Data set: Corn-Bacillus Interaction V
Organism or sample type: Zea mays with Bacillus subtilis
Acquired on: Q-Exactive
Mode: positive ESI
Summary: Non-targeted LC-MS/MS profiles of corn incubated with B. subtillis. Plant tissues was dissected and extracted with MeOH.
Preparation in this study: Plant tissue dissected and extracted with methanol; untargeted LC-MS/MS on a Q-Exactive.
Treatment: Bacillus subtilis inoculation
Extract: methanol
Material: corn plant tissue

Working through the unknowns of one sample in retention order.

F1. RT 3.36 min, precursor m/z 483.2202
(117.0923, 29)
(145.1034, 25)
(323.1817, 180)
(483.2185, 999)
C22H36NaO10+; most likely C22H36O10 as [M+Na]+. No structure assigned. Another ion of the same compound would help confirm this.
Fragment ions: 483.2185 = C22H36NaO10+ precursor; 323.1817 = C16H28NaO5+

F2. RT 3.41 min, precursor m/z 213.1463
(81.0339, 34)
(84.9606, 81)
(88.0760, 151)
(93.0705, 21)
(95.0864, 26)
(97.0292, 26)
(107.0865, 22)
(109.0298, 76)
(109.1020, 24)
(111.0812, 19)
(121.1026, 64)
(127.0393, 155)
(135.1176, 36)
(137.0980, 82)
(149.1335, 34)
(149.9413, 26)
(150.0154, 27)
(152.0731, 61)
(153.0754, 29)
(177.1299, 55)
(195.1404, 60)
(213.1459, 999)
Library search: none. No formula scored well.

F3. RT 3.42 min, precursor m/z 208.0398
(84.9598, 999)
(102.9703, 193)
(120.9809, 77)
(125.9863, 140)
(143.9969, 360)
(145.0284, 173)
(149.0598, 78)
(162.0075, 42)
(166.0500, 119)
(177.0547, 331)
Reads as calcium adduct ion (CaC7H10N3O2+).

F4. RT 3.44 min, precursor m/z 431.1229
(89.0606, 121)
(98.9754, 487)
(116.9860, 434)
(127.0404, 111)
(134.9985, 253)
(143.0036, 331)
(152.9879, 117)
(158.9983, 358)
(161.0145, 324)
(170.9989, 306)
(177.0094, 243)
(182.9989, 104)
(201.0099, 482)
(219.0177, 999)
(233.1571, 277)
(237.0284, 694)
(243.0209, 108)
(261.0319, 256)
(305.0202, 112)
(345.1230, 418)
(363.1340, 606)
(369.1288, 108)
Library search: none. No formula scored well. Neutral losses: C3H2O3 to 345.1230. Low-mass fragments fit 89.0606 C4H9O2+.

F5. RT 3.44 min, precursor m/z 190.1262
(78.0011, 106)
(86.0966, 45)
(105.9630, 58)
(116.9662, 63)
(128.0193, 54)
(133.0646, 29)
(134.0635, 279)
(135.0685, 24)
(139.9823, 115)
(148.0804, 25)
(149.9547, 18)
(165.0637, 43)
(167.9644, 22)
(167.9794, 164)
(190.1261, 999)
C9H20NOS+; most likely C9H19NOS as [M+H]+. No structure assigned.

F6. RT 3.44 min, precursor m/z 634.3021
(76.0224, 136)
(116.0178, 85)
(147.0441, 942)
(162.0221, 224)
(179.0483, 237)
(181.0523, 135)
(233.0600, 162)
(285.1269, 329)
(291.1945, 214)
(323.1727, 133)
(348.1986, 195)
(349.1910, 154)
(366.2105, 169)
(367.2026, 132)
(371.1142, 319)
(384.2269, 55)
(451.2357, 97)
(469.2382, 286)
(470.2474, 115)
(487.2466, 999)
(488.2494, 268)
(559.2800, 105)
C28H48N3O11S+; most likely C28H47N3O11S as [M+H]+. No structure assigned.
Fragment ions: 451.2357 = C21H39O8S+; 348.1986 = C20H30NO2S+; 323.1727 = C17H25NO5+•; 162.0221 = C5H8NO3S+; 147.0441 = C9H7O2+; 76.0224 = C2H6NS+
Ranked candidates for C28H47N3O11S [M+H]+: CCCCCC(O)C=CC1C(SCC(NC(=O)CCC(N)C(=O)O)C(=O)NCC(=O)O)CC(O)C1CC(O)CCC(=O)O (in silico): 0.15; other: 0.85

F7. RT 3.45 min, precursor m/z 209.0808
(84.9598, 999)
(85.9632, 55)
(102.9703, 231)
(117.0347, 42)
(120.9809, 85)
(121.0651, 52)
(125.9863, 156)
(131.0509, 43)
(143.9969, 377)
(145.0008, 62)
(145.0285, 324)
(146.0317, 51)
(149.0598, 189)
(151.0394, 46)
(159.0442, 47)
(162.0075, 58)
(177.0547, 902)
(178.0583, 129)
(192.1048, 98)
Ion formula C11H13O4+; adduct and structure open. Much of the strong signal is not assigned to this ion.

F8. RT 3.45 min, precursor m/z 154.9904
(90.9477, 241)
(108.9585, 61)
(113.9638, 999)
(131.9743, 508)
Reads as inorganic or metal-containing ion.

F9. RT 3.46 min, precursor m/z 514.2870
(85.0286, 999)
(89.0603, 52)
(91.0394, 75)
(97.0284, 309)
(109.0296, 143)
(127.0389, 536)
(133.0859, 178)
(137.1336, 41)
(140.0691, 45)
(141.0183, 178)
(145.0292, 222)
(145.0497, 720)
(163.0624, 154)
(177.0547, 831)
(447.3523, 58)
C22H44NO12+; most likely C22H40O12 as [M+NH4]+. No structure assigned.
Fragment ions: 177.0547 = C10H9O3+; 163.0624 = C9H9NO2+•; 145.0497 = C6H9O4+; 145.0292 = C9H5O2+; 141.0183 = C6H5O4+; 133.0859 = C6H13O3+; 127.0389 = C6H7O3+; 97.0284 = C5H5O2+; 91.0394 = C3H7O3+; 89.0603 = C4H9O2+; 85.0286 = C4H5O2+

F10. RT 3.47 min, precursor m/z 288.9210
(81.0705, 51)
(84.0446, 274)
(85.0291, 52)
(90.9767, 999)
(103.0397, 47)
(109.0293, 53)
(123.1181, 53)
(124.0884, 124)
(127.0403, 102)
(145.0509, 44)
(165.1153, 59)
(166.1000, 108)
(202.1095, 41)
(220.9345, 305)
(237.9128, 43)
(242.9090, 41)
Reads as inorganic or metal-containing ion. This scan alone may not settle the call.

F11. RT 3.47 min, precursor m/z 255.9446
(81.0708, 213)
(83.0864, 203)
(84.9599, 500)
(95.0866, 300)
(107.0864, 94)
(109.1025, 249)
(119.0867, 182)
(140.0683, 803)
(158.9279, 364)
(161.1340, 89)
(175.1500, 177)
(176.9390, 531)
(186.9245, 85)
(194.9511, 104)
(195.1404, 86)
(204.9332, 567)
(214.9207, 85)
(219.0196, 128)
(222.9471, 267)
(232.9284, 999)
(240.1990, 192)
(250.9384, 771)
Reads as inorganic or metal-containing ion.

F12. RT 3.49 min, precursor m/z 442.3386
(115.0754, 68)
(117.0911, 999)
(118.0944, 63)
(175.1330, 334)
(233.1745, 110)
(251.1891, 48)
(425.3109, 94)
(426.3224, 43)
[M+NH4]+ of C21H44O8, probably PPG (7), CC(O)COC(C)COC(C)COC(C)COC(C)COC(C)COC(C)CO. Likely class: Organooxygen compounds.
Fragment ions: 425.3109 = C21H45O8+; 233.1745 = C12H25O4+; 175.1330 = C9H19O3+; 117.0911 = C6H13O2+; 115.0754 = C6H11O2+
Ranked candidates for C21H44O8 [M+NH4]+: PPG (7), CC(O)COC(C)COC(C)COC(C)COC(C)COC(C)COC(C)CO: 0.76; CC(O)COCC(C)OCC(C)OCC(C)OCC(C)OCC(C)OCC(C)O: 0.04; other: 0.20

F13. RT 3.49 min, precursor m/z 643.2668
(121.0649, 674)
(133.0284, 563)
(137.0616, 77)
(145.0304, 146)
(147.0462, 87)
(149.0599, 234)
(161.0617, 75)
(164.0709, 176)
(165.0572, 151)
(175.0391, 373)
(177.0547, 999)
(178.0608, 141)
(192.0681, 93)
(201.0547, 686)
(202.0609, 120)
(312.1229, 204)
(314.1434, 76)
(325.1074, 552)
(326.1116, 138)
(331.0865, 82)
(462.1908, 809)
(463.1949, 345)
Tentatively Cannabisin E, COc1cc(C(O)C(Oc2ccc(C=CC(=O)NCCc3ccc(O)cc3)cc2OC)C(=O)NCCc2ccc(O)cc2)ccc1O (C36H38N2O9, [M+H]+).
Fragment ions: 462.1908 = C27H28NO6+; 325.1074 = C19H17O5+; 314.1434 = C11H24NO9+; 312.1229 = C18H18NO4+; 201.0547 = C12H9O3+; 177.0547 = C10H9O3+; 175.0391 = C10H7O3+; 165.0572 = C12H7N+•; 164.0709 = C9H10NO2+; 149.0599 = C9H9O2+; 133.0284 = C8H5O2+; 121.0649 = C8H9O+
Ranked candidates for C36H38N2O9 [M+H]+: Cannabisin E, COc1cc(C(O)C(Oc2ccc(C=CC(=O)NCCc3ccc(O)cc3)cc2OC)C(=O)NCCc2ccc(O)cc2)ccc1O: 0.59; COc1cc(C=CC(=O)NCCc2ccc(O)cc2)cc(OC(C(=O)NCCc2ccc(O)cc2)C(O)c2ccc(O)c(OC)c2)c1: 0.11; other: 0.30

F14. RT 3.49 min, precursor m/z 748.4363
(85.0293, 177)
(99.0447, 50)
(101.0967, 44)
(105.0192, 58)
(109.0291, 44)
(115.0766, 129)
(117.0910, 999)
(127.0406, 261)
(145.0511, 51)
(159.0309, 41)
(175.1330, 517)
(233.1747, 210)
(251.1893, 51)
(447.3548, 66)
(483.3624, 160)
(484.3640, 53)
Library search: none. No formula scored well. Low-mass fragments fit 105.0192 C3H5O4+, 99.0447 C5H7O2+.

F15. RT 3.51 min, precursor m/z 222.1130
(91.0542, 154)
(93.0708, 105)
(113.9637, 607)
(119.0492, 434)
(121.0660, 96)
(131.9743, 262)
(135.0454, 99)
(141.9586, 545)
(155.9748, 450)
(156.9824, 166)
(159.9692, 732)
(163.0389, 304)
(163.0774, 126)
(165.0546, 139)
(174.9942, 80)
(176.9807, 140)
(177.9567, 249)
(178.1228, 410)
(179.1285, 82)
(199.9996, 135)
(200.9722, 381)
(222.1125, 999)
Best ion formula, uncertain: C12H16NO3+. This scan alone may not settle the call. Much of the strong signal is not assigned to this ion.

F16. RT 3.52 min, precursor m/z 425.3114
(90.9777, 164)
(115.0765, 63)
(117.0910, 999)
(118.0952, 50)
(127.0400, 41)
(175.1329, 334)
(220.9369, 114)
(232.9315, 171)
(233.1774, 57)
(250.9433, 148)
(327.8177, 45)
[M+H]+ of C21H44O8, probably PPG (7), CC(O)COC(C)COC(C)COC(C)COC(C)COC(C)COC(C)CO. Likely class: Organooxygen compounds.
Fragment ions: 175.1329 = C9H19O3+; 127.0400 = C6H7O3+; 117.0910 = C6H13O2+
Ranked candidates for C21H44O8 [M+H]+: PPG (7), CC(O)COC(C)COC(C)COC(C)COC(C)COC(C)COC(C)CO: 0.76; CC(O)COCC(C)OCC(C)OCC(C)OCC(C)OCC(C)OCC(C)O: 0.04; other: 0.20

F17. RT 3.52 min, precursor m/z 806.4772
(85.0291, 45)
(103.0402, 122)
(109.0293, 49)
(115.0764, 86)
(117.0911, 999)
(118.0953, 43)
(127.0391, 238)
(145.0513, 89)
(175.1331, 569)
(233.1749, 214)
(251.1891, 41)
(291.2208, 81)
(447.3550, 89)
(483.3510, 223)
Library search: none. No formula scored well. Low-mass fragments fit 127.0391 C6H7O3+, 117.0911 C6H13O2+.

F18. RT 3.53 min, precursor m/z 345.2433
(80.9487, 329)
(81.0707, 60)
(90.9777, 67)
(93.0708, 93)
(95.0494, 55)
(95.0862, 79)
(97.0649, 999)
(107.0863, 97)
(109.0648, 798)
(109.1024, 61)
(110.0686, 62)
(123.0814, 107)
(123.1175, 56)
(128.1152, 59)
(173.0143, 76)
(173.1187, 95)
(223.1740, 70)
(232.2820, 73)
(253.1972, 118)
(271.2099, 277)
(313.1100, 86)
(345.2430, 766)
Tentatively 3-oxo-23,24-bisnor-4-cholenoate, CC(C(=O)O)C1CCC2C3CCC4=CC(=O)CCC4(C)C3CCC12C (C22H32O3, [M+H]+). Likely class: Steroids and steroid derivatives. This scan alone may not settle the call.
Fragment ions: 345.2430 = C22H33O3+ precursor; 123.1175 = C9H15+; 123.0814 = C8H11O+; 109.0648 = C7H9O+; 107.0863 = C8H11+; 97.0649 = C6H9O+; 95.0862 = C7H11+; 95.0494 = C6H7O+; 93.0708 = C7H9+; 81.0707 = C6H9+
Ranked candidates for C22H32O3 [M+H]+: 3-oxo-23,24-bisnor-4-cholenoate, CC(C(=O)O)C1CCC2C3CCC4=CC(=O)CCC4(C)C3CCC12C: 0.50; CC(O)(C=O)C1CCC2C3CCC4=CC(=O)CCC4(C)C3CCC21C: 0.05; Testosterone propionate, CCC(=O)OC1CCC2C3CC=C4CC(=O)CCC4(C)C3CCC12C: 0.04; other: 0.41

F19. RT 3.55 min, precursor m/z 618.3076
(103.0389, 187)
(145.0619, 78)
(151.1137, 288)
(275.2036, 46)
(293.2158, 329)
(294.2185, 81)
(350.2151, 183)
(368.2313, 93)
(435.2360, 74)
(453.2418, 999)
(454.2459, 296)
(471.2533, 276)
Best ion formula, uncertain: C28H48N3O10S+.
Fragment ions: 471.2533 = C23H39N2O6S+; 453.2418 = C23H37N2O5S+; 350.2151 = C20H32NO2S+; 293.2158 = C15H33O3S+; 275.2036 = C15H31O2S+; 103.0389 = C4H7O3+
Ranked candidates for C28H47N3O10S [M+H]+: CCCCCC(O)C(C=CC(=O)CCCCCCCC(=O)O)SCC(NC(=O)CCC(N)C(=O)O)C(=O)NCC(=O)O (in silico): 0.13; other: 0.87

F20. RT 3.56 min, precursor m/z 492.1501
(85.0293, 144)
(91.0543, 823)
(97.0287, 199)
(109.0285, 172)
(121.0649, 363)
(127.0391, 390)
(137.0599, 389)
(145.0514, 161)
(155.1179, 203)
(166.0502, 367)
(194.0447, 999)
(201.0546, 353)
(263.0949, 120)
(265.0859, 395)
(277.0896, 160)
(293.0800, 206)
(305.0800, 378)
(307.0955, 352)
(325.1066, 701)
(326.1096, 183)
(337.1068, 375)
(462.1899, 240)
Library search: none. No formula scored well. Low-mass fragments fit 127.0391 C6H7O3+, 121.0649 C8H9O+, 109.0285 C6H5O2+, 97.0287 C5H5O2+, 91.0543 C7H7+, 85.0293 C4H5O2+.

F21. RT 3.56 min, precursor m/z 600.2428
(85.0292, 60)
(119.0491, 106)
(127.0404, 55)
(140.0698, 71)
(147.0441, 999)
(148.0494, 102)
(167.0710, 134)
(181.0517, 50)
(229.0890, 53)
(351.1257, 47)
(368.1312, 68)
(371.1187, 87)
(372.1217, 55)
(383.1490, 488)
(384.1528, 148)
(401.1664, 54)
Best ion formula, uncertain: C31H38NO11+. Another ion of the same compound would help confirm this.
Fragment ions: 383.1490 = C22H23O6+; 167.0710 = C9H11O3+; 147.0441 = C9H7O2+; 119.0491 = C8H7O+; 85.0292 = C4H5O2+

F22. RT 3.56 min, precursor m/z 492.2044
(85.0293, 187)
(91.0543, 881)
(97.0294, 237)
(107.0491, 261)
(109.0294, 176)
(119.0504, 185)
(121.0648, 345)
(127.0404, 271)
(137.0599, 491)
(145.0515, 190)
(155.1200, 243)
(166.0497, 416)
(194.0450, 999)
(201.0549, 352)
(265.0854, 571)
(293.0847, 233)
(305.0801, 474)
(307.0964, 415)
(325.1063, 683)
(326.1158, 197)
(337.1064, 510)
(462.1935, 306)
C28H30NO7+; most likely C28H29NO7 as [M+H]+. No structure assigned. This scan alone may not settle the call.
Fragment ions: 462.1935 = C27H28NO6+; 337.1064 = C20H17O5+; 326.1158 = C19H18O5+•; 325.1063 = C19H17O5+; 307.0964 = C19H15O4+; 305.0801 = C19H13O4+; 265.0854 = C17H13O3+; 201.0549 = C12H9O3+; 194.0450 = C9H8NO4+; 166.0497 = C8H8NO3+; 145.0515 = C9H7NO+•; 137.0599 = C8H9O2+; 121.0648 = C8H9O+; 109.0294 = C6H5O2+; 107.0491 = C7H7O+; 97.0294 = C5H5O2+; 91.0543 = C7H7+; 85.0293 = C4H5O2+
Ranked candidates for C28H29NO7 [M+H]+: COc1cc(C2Oc3c(OC)cc(C=CC(=O)NCCc4ccc(O)cc4)cc3C2CO)ccc1O: 0.39; other: 0.61
